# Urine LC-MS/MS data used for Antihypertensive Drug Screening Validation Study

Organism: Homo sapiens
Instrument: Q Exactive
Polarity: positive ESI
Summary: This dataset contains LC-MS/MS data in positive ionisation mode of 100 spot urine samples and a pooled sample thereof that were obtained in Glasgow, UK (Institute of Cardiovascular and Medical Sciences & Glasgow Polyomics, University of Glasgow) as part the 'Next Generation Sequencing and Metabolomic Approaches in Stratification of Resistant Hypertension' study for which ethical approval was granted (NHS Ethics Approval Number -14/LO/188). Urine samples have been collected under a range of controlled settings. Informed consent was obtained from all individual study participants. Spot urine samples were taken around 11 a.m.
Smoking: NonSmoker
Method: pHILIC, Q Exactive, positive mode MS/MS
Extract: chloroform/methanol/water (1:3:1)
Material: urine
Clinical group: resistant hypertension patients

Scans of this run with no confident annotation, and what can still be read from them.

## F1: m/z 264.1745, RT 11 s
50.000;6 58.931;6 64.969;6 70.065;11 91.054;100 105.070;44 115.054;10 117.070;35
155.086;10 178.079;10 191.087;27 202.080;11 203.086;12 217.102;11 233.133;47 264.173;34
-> Low-mass fragments fit 155.086 C12H11+, 117.070 C9H9+, 115.054 C9H7+, 105.070 C8H9+, 91.054 C7H7+, 70.065 C4H8N+.

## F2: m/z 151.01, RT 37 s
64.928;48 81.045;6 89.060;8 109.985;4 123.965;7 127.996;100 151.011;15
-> Unassigned.

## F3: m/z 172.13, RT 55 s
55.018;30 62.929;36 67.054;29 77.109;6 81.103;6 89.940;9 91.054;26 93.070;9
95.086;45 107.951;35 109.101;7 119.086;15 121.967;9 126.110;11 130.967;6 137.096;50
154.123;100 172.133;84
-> Unassigned.

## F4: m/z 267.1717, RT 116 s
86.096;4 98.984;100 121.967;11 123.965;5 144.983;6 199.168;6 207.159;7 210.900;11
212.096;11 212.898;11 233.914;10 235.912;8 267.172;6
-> No confident match or formula.

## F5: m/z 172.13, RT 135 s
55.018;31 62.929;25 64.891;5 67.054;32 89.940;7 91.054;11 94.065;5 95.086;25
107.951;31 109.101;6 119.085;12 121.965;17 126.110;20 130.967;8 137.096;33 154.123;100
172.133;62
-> No confident match or formula.

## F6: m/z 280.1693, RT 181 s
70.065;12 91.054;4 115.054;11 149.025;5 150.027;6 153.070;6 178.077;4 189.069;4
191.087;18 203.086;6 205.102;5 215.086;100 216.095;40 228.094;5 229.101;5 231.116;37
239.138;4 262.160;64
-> Low-mass fragments fit 153.070 C12H9+, 115.054 C9H7+, 70.065 C4H8N+.

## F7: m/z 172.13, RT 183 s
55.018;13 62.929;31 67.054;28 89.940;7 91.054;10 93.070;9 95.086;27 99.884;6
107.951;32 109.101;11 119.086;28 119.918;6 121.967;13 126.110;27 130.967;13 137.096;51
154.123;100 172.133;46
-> No confident match or formula.

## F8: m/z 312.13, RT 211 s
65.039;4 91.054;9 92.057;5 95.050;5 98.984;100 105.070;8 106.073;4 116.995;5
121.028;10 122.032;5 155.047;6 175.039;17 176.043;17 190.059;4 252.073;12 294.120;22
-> Low-mass fragments fit 105.070 C8H9+, 95.050 C6H7O+, 91.054 C7H7+.
